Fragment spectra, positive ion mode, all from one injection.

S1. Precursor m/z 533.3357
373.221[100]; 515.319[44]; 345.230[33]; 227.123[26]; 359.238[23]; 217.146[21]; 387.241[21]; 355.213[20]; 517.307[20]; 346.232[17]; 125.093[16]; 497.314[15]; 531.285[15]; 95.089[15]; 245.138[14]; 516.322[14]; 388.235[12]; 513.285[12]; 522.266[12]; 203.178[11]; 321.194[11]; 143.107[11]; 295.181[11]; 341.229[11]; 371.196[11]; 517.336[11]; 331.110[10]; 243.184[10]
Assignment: Tentative composition C27H49O10+. This scan alone may not settle the call. Observed at 288 s.

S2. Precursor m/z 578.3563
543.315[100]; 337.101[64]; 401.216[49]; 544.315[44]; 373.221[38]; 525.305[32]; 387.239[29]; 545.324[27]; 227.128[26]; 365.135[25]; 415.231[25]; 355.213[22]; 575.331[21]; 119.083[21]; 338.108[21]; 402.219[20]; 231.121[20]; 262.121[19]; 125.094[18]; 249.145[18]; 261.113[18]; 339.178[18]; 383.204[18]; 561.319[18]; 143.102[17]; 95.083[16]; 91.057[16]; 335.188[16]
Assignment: Tentative composition C28H52NO11+. This scan alone may not settle the call. Observed at 295 s.
Peak assignments: 95.083 C7H11+; 119.083 C9H11+; 125.094 C8H13O+; 231.121 C11H19O5+; 249.145 C15H21O3+; 262.121 C18H16NO+; 338.108 C12H20NO10+; 373.221 C19H33O7+; 387.239 C20H35O7+; 401.216 C20H33O8+; 415.231 C21H35O8+; 525.305 C28H45O9+ (2 H2O + NH3 lost); 543.315 C28H47O10+ (H2O + NH3 lost); 561.319 C28H49O11+ (NH3 lost)

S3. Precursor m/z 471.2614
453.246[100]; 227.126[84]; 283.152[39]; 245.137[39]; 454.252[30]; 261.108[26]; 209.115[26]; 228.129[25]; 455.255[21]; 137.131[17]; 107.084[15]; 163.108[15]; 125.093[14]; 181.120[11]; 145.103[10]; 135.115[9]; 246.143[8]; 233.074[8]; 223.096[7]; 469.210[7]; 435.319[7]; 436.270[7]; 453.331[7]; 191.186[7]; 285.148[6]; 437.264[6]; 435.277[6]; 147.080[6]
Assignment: Tentative composition C24H39O9+. Observed at 283 s.
Peak assignments: 107.084 C8H11+; 125.093 C8H13O+; 135.115 C10H15+; 137.131 C10H17+; 147.080 C10H11O+; 181.120 C11H17O2+; 209.115 C12H17O3+; 223.096 C12H15O4+; 227.126 C12H19O4+; 245.137 C12H21O5+; 283.152 C15H23O5+; 453.246 C24H37O8+ (H2O lost)

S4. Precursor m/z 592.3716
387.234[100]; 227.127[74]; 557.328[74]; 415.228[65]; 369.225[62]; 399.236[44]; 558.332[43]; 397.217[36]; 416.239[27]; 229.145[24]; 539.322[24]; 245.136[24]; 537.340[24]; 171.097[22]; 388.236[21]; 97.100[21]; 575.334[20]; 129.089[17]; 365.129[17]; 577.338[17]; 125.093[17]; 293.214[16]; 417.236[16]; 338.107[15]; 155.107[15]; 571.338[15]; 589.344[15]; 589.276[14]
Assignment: The ion is C29H54NO11+. This scan alone may not settle the call. Observed at 307 s.
Peak assignments: 97.100 C7H13+; 125.093 C8H13O+; 129.089 C7H13O2+; 227.127 C12H19O4+; 245.136 C12H21O5+; 338.107 C12H20NO10+; 369.225 C20H33O6+; 387.234 C20H35O7+; 399.236 C21H35O7+; 415.228 C21H35O8+; 539.322 C29H47O9+ (2 H2O + NH3 lost); 557.328 C29H49O10+ (H2O + NH3 lost); 575.334 C29H51O11+ (NH3 lost)

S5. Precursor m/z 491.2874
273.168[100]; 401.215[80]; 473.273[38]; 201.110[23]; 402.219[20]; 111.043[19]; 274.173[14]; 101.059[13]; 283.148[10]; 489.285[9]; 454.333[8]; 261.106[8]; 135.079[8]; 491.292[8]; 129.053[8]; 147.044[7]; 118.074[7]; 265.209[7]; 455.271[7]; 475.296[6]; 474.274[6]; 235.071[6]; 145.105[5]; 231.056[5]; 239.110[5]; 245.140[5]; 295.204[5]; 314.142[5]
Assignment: [M+H]+ of C24H42O10; best candidate, uncertain: O=C(CCCCC(=O)OCCCCOC(=O)CCCCC(=O)OCCCCO)OCCCCO. Likely class: Carboxylic acids and derivatives. Observed at 279 s.
Ranked candidates for C24H42O10 [M+H]+: O=C(CCCCC(=O)OCCCCOC(=O)CCCCC(=O)OCCCCO)OCCCCO 0.60; something else 0.40
Peak assignments: 101.059 C5H9O2+; 111.043 C6H7O2+; 129.053 C6H9O3+; 135.079 C9H11O+; 147.044 C9H7O2+; 201.110 C10H17O4+; 235.071 C16H11O2+; 239.110 C9H19O7+; 273.168 C14H25O5+; 295.204 C21H27O+; 401.215 C20H33O8+ (C4H10O2 lost); 473.273 C24H41O9+ (H2O lost)

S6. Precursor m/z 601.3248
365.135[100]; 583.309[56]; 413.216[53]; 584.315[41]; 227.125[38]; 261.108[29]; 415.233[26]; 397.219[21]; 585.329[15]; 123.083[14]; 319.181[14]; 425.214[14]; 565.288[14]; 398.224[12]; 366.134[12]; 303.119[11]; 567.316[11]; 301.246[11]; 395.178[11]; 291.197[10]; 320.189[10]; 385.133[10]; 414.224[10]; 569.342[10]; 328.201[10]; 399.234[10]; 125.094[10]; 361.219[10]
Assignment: Tentative composition C30H49O12+. This scan alone may not settle the call. Observed at 305 s.
Peak assignments: 125.094 C8H13O+; 227.125 C12H19O4+; 261.108 C15H17O4+; 303.119 C17H19O5+; 361.219 C18H33O7+; 385.133 C14H25O12+; 397.219 C21H33O7+; 399.234 C21H35O7+; 413.216 C21H33O8+; 415.233 C21H35O8+; 425.214 C22H33O8+; 583.309 C30H47O11+ (H2O lost)

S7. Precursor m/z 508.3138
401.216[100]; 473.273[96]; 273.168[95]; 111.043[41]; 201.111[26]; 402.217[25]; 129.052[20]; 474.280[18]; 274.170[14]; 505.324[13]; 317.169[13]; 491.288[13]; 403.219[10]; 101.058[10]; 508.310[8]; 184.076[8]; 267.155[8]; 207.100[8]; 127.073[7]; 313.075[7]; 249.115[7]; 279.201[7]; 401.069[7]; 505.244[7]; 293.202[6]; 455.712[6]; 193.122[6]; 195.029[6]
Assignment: C24H46NO10+; most likely C24H42O10 as [M+NH4]+. No structure assigned. Observed at 279 s.
Ranked candidates for C24H42O10 [M+NH4]+: O=C(CCCCC(=O)OCCCCOC(=O)CCCCC(=O)OCCCCO)OCCCCO 0.41; something else 0.59
Peak assignments: 101.058 C5H9O2+; 111.043 C6H7O2+; 127.073 C7H11O2+; 129.052 C6H9O3+; 184.076 C12H10NO+; 193.122 C12H17O2+; 201.111 C10H17O4+; 207.100 C12H15O3+; 267.155 C15H23O4+; 273.168 C14H25O5+; 473.273 C24H41O9+ (H2O + NH3 lost); 508.310 C24H46NO10+ precursor

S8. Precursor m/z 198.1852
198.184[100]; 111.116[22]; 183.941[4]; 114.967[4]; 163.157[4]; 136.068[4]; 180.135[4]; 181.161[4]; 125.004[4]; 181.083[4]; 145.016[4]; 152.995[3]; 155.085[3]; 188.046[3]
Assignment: Tentative composition C12H24NO+. Observed at 307 s.

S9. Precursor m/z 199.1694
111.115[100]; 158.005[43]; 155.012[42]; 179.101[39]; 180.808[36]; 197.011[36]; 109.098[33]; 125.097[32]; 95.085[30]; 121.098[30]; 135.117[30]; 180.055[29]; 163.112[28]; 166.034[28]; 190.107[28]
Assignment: Tentative composition C12H23O2+. Observed at 308 s.

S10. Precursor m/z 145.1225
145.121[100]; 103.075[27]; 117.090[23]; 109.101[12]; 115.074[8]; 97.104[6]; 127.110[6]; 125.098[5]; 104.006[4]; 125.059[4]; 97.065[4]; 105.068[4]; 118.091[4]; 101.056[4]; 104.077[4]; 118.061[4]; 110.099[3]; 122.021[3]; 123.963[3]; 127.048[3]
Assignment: C8H17O2+; most likely C8H16O2 as [M+H]+. No structure assigned. This scan alone may not settle the call. Observed at 261 s.
Ranked candidates for C8H16O2 [M+H]+: Valproic acid, CCCC(CCC)C(=O)O 0.31; Methyl heptanoate, CCCCCCC(=O)OC 0.09; octanoate, CCCCCCCC(=O)O 0.08; 2-Methylheptanoic acid, CCCCCC(C)C(=O)O 0.06; 2-Ethylhexanoic acid, CCCCC(CC)C(=O)O 0.05; something else 0.41
Peak assignments: 97.065 C6H9O+ (C2H8O lost); 103.075 C5H11O2+ (C3H6 lost); 109.101 C8H13+ (2 H2O lost); 115.074 C6H11O2+ (C2H6 lost); 117.090 C6H13O2+ (C2H4 lost); 127.110 C8H15O+ (H2O lost); 145.121 C8H17O2+ precursor

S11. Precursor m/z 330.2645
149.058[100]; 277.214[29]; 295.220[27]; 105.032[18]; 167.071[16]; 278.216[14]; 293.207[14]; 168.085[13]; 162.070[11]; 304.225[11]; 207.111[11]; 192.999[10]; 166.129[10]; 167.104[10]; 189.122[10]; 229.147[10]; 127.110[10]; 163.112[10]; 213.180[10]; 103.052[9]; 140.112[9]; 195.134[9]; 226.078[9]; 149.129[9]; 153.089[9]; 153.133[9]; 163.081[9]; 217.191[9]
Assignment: Tentative composition C18H36NO4+. Observed at 314 s.
Peak assignments: 103.052 C8H7+; 105.032 C7H5O+; 127.110 C8H15O+; 149.058 C9H9O2+; 153.089 C9H13O2+; 163.112 C11H15O+; 167.104 C10H15O2+; 217.191 C16H25+; 277.214 C18H29O2+ (2 H2O + NH3 lost)

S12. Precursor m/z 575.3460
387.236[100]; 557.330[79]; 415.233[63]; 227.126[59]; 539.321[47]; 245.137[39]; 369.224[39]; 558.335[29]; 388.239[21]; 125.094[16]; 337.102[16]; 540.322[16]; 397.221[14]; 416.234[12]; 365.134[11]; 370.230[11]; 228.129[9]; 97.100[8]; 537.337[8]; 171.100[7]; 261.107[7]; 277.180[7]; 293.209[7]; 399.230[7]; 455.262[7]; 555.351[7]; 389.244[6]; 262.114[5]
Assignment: Tentative composition C29H51O11+. Observed at 306 s.
Peak assignments: 97.100 C7H13+; 125.094 C8H13O+; 171.100 C9H15O3+; 227.126 C12H19O4+; 245.137 C12H21O5+; 261.107 C15H17O4+; 277.180 C17H25O3+; 293.209 C18H29O3+; 369.224 C20H33O6+; 387.236 C20H35O7+; 397.221 C21H33O7+; 399.230 C21H35O7+; 415.233 C21H35O8+; 455.262 C24H39O8+; 539.321 C29H47O9+ (2 H2O lost); 557.330 C29H49O10+ (H2O lost)

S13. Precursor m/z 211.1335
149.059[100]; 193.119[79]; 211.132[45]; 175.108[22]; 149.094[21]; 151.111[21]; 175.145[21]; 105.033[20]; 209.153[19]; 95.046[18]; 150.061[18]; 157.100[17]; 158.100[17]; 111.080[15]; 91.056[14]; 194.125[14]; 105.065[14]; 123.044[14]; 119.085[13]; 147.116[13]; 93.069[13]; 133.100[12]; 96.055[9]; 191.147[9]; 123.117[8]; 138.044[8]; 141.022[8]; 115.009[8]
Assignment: Tentative composition C12H19O3+. Observed at 264 s.
Peak assignments: 93.069 C7H9+; 105.033 C7H5O+; 111.080 C7H11O+; 119.085 C9H11+ (C3H8O3 lost); 123.044 C7H7O2+ (C5H12O lost); 123.117 C9H15+ (C3H4O3 lost); 133.100 C10H13+ (C2H6O3 lost); 147.116 C11H15+ (CH2O2 + H2O lost); 149.059 C9H9O2+ (C3H10O lost); 149.094 C10H13O+ (C2H6O2 lost); 151.111 C10H15O+ (C2H4O2 lost); 157.100 C12H13+ (3 H2O lost); 193.119 C12H17O2+ (H2O lost); 211.132 C12H19O3+ precursor

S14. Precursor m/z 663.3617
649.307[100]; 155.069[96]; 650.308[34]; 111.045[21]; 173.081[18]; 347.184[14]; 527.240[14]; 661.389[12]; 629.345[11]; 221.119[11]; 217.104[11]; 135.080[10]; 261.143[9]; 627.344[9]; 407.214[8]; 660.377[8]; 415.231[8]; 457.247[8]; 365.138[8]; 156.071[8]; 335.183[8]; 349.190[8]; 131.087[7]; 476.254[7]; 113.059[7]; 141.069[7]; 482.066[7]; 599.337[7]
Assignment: Tentative composition C32H55O14+. Observed at 287 s.

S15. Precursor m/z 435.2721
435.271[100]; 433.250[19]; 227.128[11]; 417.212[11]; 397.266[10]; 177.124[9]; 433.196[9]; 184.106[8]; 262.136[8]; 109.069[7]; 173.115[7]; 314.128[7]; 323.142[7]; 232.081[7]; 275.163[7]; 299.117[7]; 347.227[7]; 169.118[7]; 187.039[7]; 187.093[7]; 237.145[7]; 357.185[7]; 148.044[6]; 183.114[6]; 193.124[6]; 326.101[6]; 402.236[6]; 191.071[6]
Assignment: Tentative composition C23H40NaO6+. Another ion of the same compound would help confirm this. Observed at 271 s.

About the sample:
Source: Homo sapiens
Mass spectrometer: maXis
Material: skin swab
Study: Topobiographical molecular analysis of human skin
